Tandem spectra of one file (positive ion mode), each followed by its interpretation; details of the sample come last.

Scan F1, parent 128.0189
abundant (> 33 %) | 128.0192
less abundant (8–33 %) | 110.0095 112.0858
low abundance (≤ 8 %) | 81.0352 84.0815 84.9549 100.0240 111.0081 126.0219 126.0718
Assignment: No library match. No confident formula. Precursor loses H2O to 110.0095, CO to 100.0240. Retention time: 17 s.

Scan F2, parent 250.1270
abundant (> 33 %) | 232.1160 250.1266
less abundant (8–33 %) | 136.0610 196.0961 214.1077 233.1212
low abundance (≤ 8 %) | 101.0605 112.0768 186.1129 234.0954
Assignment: Ion C10H20NO6+, likely [M+H]+ of C10H19NO6; structure open. Retention time: 18 s.

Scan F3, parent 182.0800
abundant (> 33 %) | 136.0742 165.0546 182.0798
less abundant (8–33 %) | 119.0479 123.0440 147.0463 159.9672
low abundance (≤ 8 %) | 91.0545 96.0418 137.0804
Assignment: Ion formula C9H12NO3+; adduct and structure open. A better scan would help confirm this. Retention time: 21 s.

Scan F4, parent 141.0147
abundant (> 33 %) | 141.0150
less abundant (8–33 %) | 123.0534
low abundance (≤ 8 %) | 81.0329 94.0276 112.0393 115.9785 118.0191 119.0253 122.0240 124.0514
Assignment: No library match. No confident formula. Retention time: 22 s.

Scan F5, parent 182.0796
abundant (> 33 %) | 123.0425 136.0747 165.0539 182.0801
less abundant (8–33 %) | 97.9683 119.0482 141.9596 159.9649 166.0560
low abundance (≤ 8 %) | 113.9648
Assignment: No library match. No confident formula. Precursor loses NH3 to 165.0539, CH2O2 to 136.0747. Retention time: 23 s.

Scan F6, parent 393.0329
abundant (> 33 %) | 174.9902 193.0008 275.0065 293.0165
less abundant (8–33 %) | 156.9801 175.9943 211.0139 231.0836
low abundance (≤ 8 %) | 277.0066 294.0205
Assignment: Likely metal adduct ion. Retention time: 24 s.

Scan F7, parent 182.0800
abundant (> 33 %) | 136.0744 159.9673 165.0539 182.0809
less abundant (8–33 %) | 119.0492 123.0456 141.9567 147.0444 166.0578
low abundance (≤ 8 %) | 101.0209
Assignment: Ion formula C9H12NO3+; adduct and structure open. A better scan would help confirm this. Retention time: 24 s.

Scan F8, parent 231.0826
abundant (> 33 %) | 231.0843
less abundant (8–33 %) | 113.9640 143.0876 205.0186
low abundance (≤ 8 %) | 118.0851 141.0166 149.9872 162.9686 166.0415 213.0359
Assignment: Best ion formula, uncertain: C8H16NaO6+. Another ion of the same compound would help confirm this. Retention time: 24 s.

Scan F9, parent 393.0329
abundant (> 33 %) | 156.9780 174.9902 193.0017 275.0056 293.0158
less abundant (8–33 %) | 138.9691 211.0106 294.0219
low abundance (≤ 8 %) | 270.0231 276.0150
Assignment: Likely metal adduct ion. Retention time: 25 s.

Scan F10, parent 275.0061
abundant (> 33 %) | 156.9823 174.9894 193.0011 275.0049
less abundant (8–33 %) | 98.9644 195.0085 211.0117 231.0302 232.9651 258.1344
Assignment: Likely metal adduct ion. A better scan would help confirm this. Retention time: 25 s.

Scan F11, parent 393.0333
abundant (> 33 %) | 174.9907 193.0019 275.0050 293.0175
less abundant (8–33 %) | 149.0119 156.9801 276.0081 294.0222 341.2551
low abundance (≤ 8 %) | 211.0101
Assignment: Likely metal adduct ion. Retention time: 25 s.

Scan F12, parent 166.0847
abundant (> 33 %) | 120.0805 166.0840
less abundant (8–33 %) | 84.9580 102.9714 143.9930
low abundance (≤ 8 %) | 108.0372 121.0865 125.9867 147.0378 154.0175
Assignment: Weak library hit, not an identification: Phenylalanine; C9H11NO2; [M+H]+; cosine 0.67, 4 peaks. Ranked ion formulas (unconfirmed): C9H12NO2+, score 0.14. Precursor loses CH2O2 to 120.0805. By mass alone: 120.0805 C8H10N+. Retention time: 26 s.

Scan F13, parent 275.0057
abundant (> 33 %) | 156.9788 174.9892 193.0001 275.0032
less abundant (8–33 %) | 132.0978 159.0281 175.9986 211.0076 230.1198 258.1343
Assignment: Likely metal adduct ion. A better scan would help confirm this. Retention time: 26 s.

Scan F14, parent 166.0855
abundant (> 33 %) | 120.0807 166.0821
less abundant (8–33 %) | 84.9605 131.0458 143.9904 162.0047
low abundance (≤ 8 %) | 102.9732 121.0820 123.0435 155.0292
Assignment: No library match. Ranked ion formulas (unconfirmed): C9H12NO2+, score 0.34. Precursor loses CH2O2 to 120.0807. By mass alone: 120.0807 C8H10N+. Retention time: 26 s.

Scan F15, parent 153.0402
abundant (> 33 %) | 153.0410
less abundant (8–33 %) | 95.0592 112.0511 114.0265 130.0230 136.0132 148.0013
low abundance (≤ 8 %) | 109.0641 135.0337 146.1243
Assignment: Tentatively Oxypurinol, O=c1nc2[nH][nH]cc-2c(=O)[nH]1 (C5H4N4O2, [M+H]+). Retention time: 27 s.

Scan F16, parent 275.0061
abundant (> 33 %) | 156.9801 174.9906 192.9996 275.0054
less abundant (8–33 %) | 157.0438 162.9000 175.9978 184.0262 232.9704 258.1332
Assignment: Likely metal adduct ion. A better scan would help confirm this. Retention time: 27 s.

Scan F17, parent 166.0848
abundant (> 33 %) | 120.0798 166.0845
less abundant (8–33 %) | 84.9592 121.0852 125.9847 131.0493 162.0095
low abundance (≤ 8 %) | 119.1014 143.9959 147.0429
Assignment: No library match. Ranked ion formulas (unconfirmed): C9H12NO2+, score 0.71. The first would be C9H11NO2 as [M+H]+. If C9H12NO2+: fragments: 131.0493 C9H7O+, 120.0798 C8H10N+. Precursor loses CH2O2 to 120.0798. Retention time: 28 s.

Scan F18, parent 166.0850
abundant (> 33 %) | 120.0806 [C8H10N+] 166.0848 [C9H12NO2+ (precursor)]
less abundant (8–33 %) | 84.9604 125.9853 143.9956
low abundance (≤ 8 %) | 102.9717 107.0494 123.0448 149.0601 162.0085
Assignment: Ion C9H12NO2+, likely [M+H]+ of C9H11NO2; structure open. A better scan would help confirm this. Retention time: 29 s.
Candidates, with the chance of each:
  Phenylalanine, NC(Cc1ccccc1)C(=O)O as [M+H]+ 0.08
  Cinnamic acid, O=C(O)C=Cc1ccccc1 as [M+NH4]+ 0.07
  something else 0.85

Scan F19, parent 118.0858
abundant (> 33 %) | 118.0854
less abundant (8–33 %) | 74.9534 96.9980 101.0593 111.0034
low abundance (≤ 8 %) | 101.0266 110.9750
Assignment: Ion formula C5H12NO2+; adduct and structure open. Retention time: 30 s.

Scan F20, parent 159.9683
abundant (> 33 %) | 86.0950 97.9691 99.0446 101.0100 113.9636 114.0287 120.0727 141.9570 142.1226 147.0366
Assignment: Best ion formula, uncertain: C4H2NO4S+. A better scan would help confirm this. Retention time: 30 s.

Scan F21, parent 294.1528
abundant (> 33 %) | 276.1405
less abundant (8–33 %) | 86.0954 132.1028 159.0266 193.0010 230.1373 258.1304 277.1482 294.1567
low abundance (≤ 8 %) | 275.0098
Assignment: Ion C12H24NO7+, likely [M+H]+ of C12H23NO7; structure open. Retention time: 31 s.

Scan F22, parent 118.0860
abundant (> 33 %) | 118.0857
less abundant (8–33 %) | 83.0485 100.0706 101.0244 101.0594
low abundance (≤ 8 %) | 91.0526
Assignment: Ion formula C5H12NO2+; adduct and structure open. A better scan would help confirm this. Retention time: 31 s.

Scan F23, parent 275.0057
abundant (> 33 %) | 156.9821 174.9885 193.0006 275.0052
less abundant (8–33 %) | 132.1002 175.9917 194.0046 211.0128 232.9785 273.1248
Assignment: Likely metal adduct ion. A better scan would help confirm this. Retention time: 31 s.

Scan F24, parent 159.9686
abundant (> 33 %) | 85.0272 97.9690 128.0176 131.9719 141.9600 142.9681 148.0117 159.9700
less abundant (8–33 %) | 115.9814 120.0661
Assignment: Best ion formula, uncertain: C4H2NO4S+. A better scan would help confirm this. Retention time: 31 s.

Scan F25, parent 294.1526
abundant (> 33 %) | 276.1440 [C12H22NO6+] 294.1524 [C12H24NO7+ (precursor)]
less abundant (8–33 %) | 132.1021 [C6H14NO2+] 144.1024 [C7H14NO2+] 159.0262 230.1363 247.0150 258.1329 [C12H20NO5+] 276.1081 277.1483
Assignment: Ion C12H24NO7+, likely [M+H]+ of C12H23NO7; structure open. Retention time: 32 s.

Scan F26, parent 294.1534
abundant (> 33 %) | 276.1426 [C12H22NO6+]
less abundant (8–33 %) | 230.1378 [C11H20NO4+] 258.1322 [C12H20NO5+] 277.1474 294.1554 [C12H24NO7+ (precursor)]
low abundance (≤ 8 %) | 174.9888 212.1255 248.1460 259.1308 276.0918
Assignment: Ion C12H24NO7+, likely [M+H]+ of C12H23NO7; structure open. Retention time: 33 s.

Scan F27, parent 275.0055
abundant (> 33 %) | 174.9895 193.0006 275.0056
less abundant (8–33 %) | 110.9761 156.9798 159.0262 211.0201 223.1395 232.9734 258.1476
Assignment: Likely metal adduct ion. A better scan would help confirm this. Retention time: 34 s.

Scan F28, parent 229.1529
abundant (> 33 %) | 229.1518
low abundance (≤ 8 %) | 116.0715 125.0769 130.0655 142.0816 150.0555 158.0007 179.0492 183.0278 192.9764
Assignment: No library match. No confident formula. Retention time: 36 s.

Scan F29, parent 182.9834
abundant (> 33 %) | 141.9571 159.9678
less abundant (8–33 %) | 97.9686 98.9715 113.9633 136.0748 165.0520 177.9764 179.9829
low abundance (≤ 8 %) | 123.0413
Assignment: Likely inorganic or metal-containing ion. Retention time: 40 s.

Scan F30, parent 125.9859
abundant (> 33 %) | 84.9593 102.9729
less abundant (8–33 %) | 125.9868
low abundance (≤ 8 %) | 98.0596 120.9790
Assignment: Likely calcium adduct ion: CaC3H4NO2+. Retention time: 41 s.

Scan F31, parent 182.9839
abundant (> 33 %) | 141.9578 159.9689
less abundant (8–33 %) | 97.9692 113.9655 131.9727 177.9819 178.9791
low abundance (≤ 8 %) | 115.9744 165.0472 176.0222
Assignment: Likely inorganic or metal-containing ion. Retention time: 42 s.

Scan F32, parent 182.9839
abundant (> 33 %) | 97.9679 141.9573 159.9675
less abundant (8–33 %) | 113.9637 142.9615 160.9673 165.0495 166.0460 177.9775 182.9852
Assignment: Likely inorganic or metal-containing ion. Retention time: 43 s.

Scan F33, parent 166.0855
abundant (> 33 %) | 120.0807 [C8H10N+] 166.0851 [C9H12NO2+ (precursor)]
less abundant (8–33 %) | 121.0836
low abundance (≤ 8 %) | 84.9590 102.9700 103.0758 107.0492 [C7H7O+] 125.9863 143.9959 149.0588
Assignment: Ion formula C9H12NO2+; adduct and structure open. A better scan would help confirm this. Retention time: 45 s.
Candidates, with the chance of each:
  Cinnamic acid, O=C(O)C=Cc1ccccc1 as [M+NH4]+ 0.23
  Phenylalanine, NC(Cc1ccccc1)C(=O)O as [M+H]+ 0.10
  something else 0.67

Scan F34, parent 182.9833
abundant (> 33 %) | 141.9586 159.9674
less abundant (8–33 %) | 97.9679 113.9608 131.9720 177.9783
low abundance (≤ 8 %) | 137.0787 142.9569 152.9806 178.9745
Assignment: Likely inorganic or metal-containing ion. Retention time: 46 s.

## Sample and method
Organism: Mus musculus
Mass spectrometer: maXis
Preparation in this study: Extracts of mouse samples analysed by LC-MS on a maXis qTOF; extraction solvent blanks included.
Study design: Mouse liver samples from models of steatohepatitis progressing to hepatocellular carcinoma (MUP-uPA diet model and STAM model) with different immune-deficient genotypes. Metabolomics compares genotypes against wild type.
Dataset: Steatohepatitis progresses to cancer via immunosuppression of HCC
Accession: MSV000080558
